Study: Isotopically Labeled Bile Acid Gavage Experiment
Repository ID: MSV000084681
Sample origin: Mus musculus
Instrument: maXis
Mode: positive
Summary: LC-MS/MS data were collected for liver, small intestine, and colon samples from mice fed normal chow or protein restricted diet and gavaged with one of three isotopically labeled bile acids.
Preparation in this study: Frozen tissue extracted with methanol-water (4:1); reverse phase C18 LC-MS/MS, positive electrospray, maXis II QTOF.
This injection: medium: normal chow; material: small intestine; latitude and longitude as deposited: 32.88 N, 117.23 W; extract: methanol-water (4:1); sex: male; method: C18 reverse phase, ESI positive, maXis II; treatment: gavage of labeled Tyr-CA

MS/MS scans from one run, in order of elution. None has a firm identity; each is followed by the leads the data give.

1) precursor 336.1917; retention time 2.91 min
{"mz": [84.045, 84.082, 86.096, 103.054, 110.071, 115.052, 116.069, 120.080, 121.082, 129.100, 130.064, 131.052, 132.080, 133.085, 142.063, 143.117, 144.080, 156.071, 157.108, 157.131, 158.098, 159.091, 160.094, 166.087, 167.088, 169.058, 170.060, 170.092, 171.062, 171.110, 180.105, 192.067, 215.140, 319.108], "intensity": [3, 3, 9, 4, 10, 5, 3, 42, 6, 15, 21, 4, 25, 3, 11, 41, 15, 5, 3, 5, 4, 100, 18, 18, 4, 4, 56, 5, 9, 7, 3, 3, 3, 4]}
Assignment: Low-mass fragments fit 159.091 C10H11N2+, 144.080 C10H10N+, 143.117 C7H15N2O+, 132.080 C9H10N+, 120.080 C8H10N+, 110.071 C5H8N3+, 86.096 C5H12N+. Possible markers: 159.091 (tryptophan immonium), 120.080 (phenylalanine immonium). Ranked ion formulas (unconfirmed): C17H26N3O4+ (score 0.50, explains 58%).

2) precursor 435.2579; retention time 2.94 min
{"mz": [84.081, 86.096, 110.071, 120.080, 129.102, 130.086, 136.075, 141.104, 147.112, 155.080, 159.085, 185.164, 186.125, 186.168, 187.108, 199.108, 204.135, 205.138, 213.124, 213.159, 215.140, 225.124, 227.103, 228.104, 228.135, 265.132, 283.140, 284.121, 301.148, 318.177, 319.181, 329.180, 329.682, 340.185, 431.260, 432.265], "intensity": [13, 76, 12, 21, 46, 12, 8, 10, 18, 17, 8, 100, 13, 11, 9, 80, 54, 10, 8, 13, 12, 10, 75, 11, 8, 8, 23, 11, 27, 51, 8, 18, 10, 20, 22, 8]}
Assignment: Low-mass fragments fit 147.112 C6H15N2O2+, 130.086 C6H12NO2+, 129.102 C6H13N2O+, 120.080 C8H10N+, 110.071 C5H8N3+, 86.096 C5H12N+, 84.081 C5H10N+. Possible markers: 120.080 (phenylalanine immonium), 86.096 (leucine or isoleucine immonium).

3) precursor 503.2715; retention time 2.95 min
{"mz": [84.044, 84.081, 86.096, 102.054, 110.071, 116.071, 120.081, 129.102, 130.065, 132.101, 136.073, 147.110, 159.085, 171.114, 183.147, 185.093, 186.123, 187.071, 197.128, 198.129, 200.138, 201.121, 212.101, 213.087, 215.139, 216.144, 217.120, 230.156, 231.098, 241.082, 243.132, 244.137, 259.091, 261.143, 271.145, 372.185], "intensity": [9, 14, 50, 12, 13, 9, 15, 32, 13, 27, 11, 8, 12, 12, 10, 8, 9, 16, 64, 9, 13, 10, 9, 9, 76, 10, 13, 9, 18, 20, 100, 15, 10, 8, 8, 11], "ann": ["C4H6NO+", "C5H10N+", "C5H12N+", "", "C5H8N3+", "C5H10NO2+", "C8H10N+", "C6H13N2O+", "C9H8N+", "C6H14NO2+", "", "", "", "", "", "", "C8H16N3O2+", "C7H11N2O4+", "C10H17N2O2+", "", "C9H18N3O2+", "", "", "C9H13N2O4+", "C10H19N2O3+", "", "C12H15N3O+•", "", "C9H15N2O5+", "C10H13N2O5+", "", "", "C10H15N2O6+", "C11H21N2O5+", "C16H19N2O2+", ""]}
Assignment: Best ion formula, uncertain: C22H39N4O9+.
Ranked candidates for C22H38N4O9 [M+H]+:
- 15% CC(C)CC(N)C(=O)NC(CCC(=O)O)C(=O)NC(CCC(=O)O)C(=O)NC(CC(C)C)C(=O)O
- 85% something else

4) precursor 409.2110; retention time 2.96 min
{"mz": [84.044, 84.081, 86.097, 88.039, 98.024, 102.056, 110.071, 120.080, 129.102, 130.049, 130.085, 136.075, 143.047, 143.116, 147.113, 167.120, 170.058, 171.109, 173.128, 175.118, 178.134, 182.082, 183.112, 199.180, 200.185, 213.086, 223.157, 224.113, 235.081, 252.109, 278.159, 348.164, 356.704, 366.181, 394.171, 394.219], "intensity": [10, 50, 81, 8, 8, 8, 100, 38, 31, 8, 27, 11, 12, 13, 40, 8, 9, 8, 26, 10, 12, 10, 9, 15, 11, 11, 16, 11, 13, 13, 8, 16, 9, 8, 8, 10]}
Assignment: Low-mass fragments fit 173.128 C8H17N2O2+, 136.075 C8H10NO+, 130.049 C5H8NO3+, 129.102 C6H13N2O+, 120.080 C8H10N+, 110.071 C5H8N3+, 98.024 C4H4NO2+, 88.039 C3H6NO2+, 86.097 C5H12N+, 84.081 C5H10N+, 84.044 C4H6NO+. Possible markers: 120.080 (phenylalanine immonium), 110.071 (histidine immonium), 86.097 (leucine or isoleucine immonium).

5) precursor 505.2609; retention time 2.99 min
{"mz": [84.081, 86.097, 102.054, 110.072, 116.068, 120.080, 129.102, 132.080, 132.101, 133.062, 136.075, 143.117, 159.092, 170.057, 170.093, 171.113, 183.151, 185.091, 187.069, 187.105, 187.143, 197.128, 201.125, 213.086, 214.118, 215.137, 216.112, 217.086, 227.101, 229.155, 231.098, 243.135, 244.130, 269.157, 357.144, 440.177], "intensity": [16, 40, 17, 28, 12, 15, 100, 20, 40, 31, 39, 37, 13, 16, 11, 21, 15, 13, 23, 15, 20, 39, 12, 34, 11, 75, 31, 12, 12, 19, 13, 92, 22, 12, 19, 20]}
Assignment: Low-mass fragments fit 171.113 C8H15N2O2+, 136.075 C8H10NO+, 132.080 C9H10N+, 129.102 C6H13N2O+, 120.080 C8H10N+, 102.054 C4H8NO2+, 84.081 C5H10N+. Possible markers: 136.075 (tyrosine immonium), 84.081 (lysine or pipecolate immonium).

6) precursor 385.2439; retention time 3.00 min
{"mz": [84.080, 86.097, 110.070, 112.110, 116.070, 120.079, 129.102, 130.083, 132.101, 136.076, 141.102, 143.118, 156.076, 157.097, 157.135, 159.091, 167.095, 169.097, 169.134, 171.112, 171.148, 181.108, 183.151, 185.129, 186.124, 187.126, 195.085, 197.094, 197.127, 209.104, 215.139, 224.112, 229.153, 230.154, 252.110, 337.200], "intensity": [10, 58, 27, 8, 23, 19, 56, 8, 9, 17, 9, 16, 8, 15, 12, 13, 13, 24, 30, 9, 12, 10, 9, 9, 17, 7, 8, 10, 13, 7, 15, 7, 100, 12, 12, 9], "ann": ["C5H10N+", "C5H12N+", "", "", "C5H10NO2+", "C8H10N+", "C6H13N2O+", "", "C6H14NO2+", "C8H10NO+", "C7H13N2O+", "C7H15N2O+", "C6H10N3O2+", "C7H13N2O2+", "", "C10H11N2+", "C9H13NO2+•", "C8H13N2O2+", "", "C8H15N2O2+", "", "C8H13N4O+", "", "", "C8H16N3O2+", "", "", "", "C10H17N2O2+", "", "C10H19N2O3+", "", "C11H21N2O3+", "", "C12H16N2O4+•", ""]}
Assignment: C18H33N4O5+; most likely C18H32N4O5 as [M+H]+. No structure assigned. A better scan would help confirm this.

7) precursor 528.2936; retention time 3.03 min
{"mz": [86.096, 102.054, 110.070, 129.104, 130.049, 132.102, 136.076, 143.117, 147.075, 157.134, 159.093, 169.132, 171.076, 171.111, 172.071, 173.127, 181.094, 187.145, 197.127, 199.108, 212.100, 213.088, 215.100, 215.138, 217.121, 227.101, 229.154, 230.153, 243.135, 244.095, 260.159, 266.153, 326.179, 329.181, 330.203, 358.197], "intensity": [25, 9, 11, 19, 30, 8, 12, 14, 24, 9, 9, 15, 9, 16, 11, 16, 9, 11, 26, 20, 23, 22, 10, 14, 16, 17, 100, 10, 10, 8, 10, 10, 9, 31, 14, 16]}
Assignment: Low-mass fragments fit 172.071 C6H10N3O3+, 171.076 C7H11N2O3+, 157.134 C8H17N2O+, 143.117 C7H15N2O+, 136.076 C8H10NO+, 132.102 C6H14NO2+, 130.049 C5H8NO3+, 102.054 C4H8NO2+, 86.096 C5H12N+. Possible markers: 86.096 (leucine or isoleucine immonium).

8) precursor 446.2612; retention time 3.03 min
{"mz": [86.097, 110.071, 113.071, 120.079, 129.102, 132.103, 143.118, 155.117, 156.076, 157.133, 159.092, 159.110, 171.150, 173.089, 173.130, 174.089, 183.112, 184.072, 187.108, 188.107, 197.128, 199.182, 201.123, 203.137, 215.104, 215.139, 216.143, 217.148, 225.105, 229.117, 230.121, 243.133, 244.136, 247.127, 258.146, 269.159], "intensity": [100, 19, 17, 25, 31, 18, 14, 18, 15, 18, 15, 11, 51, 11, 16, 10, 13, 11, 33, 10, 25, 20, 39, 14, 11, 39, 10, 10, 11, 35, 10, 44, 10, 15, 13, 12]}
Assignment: Low-mass fragments fit 157.133 C8H17N2O+, 156.076 C6H10N3O2+, 143.118 C7H15N2O+, 129.102 C6H13N2O+, 86.097 C5H12N+.

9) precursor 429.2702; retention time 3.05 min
{"mz": [84.045, 84.081, 86.097, 101.072, 102.056, 110.072, 116.070, 120.080, 129.103, 132.099, 136.074, 141.067, 142.122, 143.117, 159.077, 169.061, 169.098, 169.132, 170.058, 173.129, 183.114, 185.164, 186.086, 187.071, 187.143, 188.148, 197.129, 201.123, 209.105, 215.138, 216.139, 217.144, 243.175, 244.167, 245.189, 363.190], "intensity": [5, 6, 34, 7, 7, 16, 12, 14, 11, 4, 7, 5, 5, 11, 18, 6, 7, 8, 4, 9, 5, 6, 6, 13, 45, 4, 6, 10, 4, 100, 17, 4, 8, 4, 4, 4], "ann": ["C4H6NO+", "C5H10N+", "C5H12N+", "", "", "C5H8N3+", "C5H10NO2+", "C8H10N+", "C6H13N2O+", "", "C8H10NO+", "", "C8H16NO+", "C7H15N2O+", "C6H11N2O3+", "C7H9N2O3+", "C8H13N2O2+", "", "", "", "", "C10H21N2O+", "C7H12N3O3+", "C7H11N2O4+", "C9H19N2O2+", "", "", "C9H17N2O3+", "", "C10H19N2O3+", "", "", "", "", "C17H25O+", ""]}
Assignment: Best ion formula, uncertain: C20H37N4O6+.

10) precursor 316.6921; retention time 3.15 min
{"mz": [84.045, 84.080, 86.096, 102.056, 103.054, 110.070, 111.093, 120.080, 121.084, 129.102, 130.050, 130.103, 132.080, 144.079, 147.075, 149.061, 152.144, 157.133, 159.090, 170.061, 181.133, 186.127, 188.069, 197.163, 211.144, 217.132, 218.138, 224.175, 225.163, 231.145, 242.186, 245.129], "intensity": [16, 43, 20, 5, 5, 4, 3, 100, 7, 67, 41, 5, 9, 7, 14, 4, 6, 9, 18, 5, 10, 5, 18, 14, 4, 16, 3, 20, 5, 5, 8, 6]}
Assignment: Low-mass fragments fit 103.054 C8H7+, 86.096 C5H12N+, 84.080 C5H10N+. Possible markers: 86.096 (leucine or isoleucine immonium), 84.080 (lysine or pipecolate immonium).

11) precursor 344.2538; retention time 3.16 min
{"mz": [84.045, 84.083, 86.097, 87.100, 98.059, 110.070, 113.070, 116.068, 119.089, 120.080, 129.101, 130.085, 132.084, 132.102, 136.077, 143.086, 143.119, 155.081, 170.062, 183.149, 184.154, 185.127, 185.164, 186.167, 187.110, 199.185, 211.146, 213.161, 219.145, 229.074, 229.155, 230.157, 245.044, 245.185, 285.116, 292.224], "intensity": [3, 6, 100, 9, 5, 4, 3, 4, 3, 12, 11, 5, 4, 5, 4, 3, 5, 3, 3, 26, 3, 3, 75, 10, 3, 4, 5, 6, 4, 3, 98, 21, 5, 12, 4, 3], "ann": ["", "", "C5H12N+", "", "C5H8NO+", "", "", "", "", "C8H10N+", "C6H13N2O+", "C6H12NO2+", "", "C6H14NO2+", "", "", "", "", "", "C10H19N2O+", "", "", "C10H21N2O+", "", "", "", "", "", "", "", "", "", "", "C12H25N2O3+ (C5H9NO lost)", "", ""]}
Assignment: [M+H]+ of C17H33N3O4; a weak lead is Leu-Val-Ile, CCC(C)C(NC(=O)C(NC(=O)C(N)CC(C)C)C(C)C)C(=O)O or something close to it.

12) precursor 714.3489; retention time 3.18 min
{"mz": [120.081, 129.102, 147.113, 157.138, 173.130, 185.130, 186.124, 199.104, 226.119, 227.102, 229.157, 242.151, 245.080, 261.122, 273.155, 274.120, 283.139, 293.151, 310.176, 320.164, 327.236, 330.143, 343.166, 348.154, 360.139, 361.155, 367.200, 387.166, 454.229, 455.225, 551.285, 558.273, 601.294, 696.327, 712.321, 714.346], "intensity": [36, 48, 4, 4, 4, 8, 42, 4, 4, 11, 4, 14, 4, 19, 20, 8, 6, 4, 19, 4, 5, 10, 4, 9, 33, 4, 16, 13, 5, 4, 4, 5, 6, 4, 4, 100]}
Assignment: Low-mass fragments fit 129.102 C6H13N2O+, 120.081 C8H10N+. Possible markers: 120.081 (phenylalanine immonium).

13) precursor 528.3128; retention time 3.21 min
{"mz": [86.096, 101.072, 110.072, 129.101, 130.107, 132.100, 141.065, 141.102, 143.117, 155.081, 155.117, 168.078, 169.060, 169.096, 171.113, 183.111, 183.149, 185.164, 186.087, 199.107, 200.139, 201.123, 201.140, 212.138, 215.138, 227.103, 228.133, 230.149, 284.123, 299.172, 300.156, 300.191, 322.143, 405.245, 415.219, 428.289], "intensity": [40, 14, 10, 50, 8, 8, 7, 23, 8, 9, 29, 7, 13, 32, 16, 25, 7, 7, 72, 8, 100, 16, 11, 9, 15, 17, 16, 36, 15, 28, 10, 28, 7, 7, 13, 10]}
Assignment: Low-mass fragments fit 171.113 C8H15N2O2+, 155.081 C7H11N2O2+, 141.102 C7H13N2O+, 141.065 C6H9N2O2+, 86.096 C5H12N+. Possible markers: 86.096 (leucine or isoleucine immonium).

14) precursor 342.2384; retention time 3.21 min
{"mz": [84.082, 86.096, 87.056, 91.053, 110.070, 112.991, 116.066, 120.081, 129.100, 130.090, 132.099, 136.073, 137.063, 144.085, 150.094, 155.082, 156.104, 157.108, 158.089, 159.087, 170.060, 183.112, 183.150, 185.165, 199.109, 199.183, 211.144, 213.160, 214.144, 215.132, 229.153, 230.160, 244.068, 256.091, 282.072], "intensity": [7, 100, 6, 7, 35, 5, 7, 8, 5, 7, 10, 6, 6, 6, 5, 8, 7, 6, 5, 7, 6, 12, 36, 34, 8, 6, 10, 12, 7, 6, 33, 9, 6, 6, 6], "ann": ["", "C5H12N+", "C3H7N2O+", "C7H7+", "", "", "", "C8H10N+", "", "", "", "", "", "", "", "", "", "", "", "", "C11H8NO+", "C9H15N2O2+", "", "C10H21N2O+", "", "", "C11H19N2O2+", "C11H21N2O2+", "C11H20NO3+", "", "C11H21N2O3+", "", "", "", ""]}
Assignment: C17H32N3O4+; most likely C17H31N3O4 as [M+H]+. No structure assigned. Class: Carboxylic acids and derivatives.
Ranked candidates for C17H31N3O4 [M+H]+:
- 15% Leu-Leu-Pro, CC(C)CC(N)C(=O)NC(CC(C)C)C(=O)N1CCCC1C(=O)O
- 10% Ile-Leu-Pro, CCC(C)C(N)C(=O)NC(CC(C)C)C(=O)N1CCCC1C(=O)O
- 8% Ile-Ile-Pro, CCC(C)C(N)C(=O)NC(C(=O)N1CCCC1C(=O)O)C(C)CC
- 8% diprotin A, CCC(C)C(N)C(=O)N1CCCC1C(=O)NC(C(=O)O)C(C)CC
- 59% something else

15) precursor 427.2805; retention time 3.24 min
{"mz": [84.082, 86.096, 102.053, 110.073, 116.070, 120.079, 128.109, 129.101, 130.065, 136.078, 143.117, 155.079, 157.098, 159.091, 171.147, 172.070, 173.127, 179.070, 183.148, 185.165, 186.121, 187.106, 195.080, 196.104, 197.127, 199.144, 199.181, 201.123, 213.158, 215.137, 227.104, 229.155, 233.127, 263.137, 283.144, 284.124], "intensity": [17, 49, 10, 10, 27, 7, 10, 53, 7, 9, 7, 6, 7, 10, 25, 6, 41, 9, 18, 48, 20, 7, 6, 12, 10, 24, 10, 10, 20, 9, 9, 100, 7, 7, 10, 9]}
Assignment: Low-mass fragments fit 159.091 C10H11N2+, 130.065 C9H8N+, 116.070 C5H10NO2+, 86.096 C5H12N+. Possible markers: 86.096 (leucine or isoleucine immonium).

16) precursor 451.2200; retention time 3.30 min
{"mz": [84.046, 84.083, 86.096, 87.098, 110.072, 120.079, 121.082, 124.080, 127.084, 129.101, 130.063, 134.048, 136.076, 143.117, 144.122, 155.117, 159.112, 160.097, 166.086, 167.090, 171.114, 173.128, 175.085, 184.111, 200.140, 213.123, 215.138, 221.093, 229.151, 235.106, 246.070, 247.082, 263.104, 267.173, 281.111, 340.150], "intensity": [6, 7, 20, 6, 23, 100, 7, 6, 15, 24, 9, 6, 8, 85, 9, 8, 8, 7, 36, 7, 26, 15, 13, 6, 12, 8, 7, 15, 8, 23, 7, 7, 7, 7, 19, 7], "ann": ["", "", "C5H12N+", "", "C5H8N3+", "", "", "", "", "C6H13N2O+", "", "", "C8H10NO+", "C7H15N2O+", "", "C8H15N2O+", "C7H15N2O2+", "C7H14NO3+", "C9H12NO2+", "", "", "C8H17N2O2+", "C10H11N2O+", "C13H14N+", "", "C10H17N2O3+", "C10H19N2O3+", "C14H11N3+•", "", "", "C8H12N3O6+", "C11H11N4O3+", "", "C19H23O+", "", "C15H22N3O6+"]}
Assignment: C21H31N4O7+; most likely C21H30N4O7 as [M+H]+. No structure assigned.
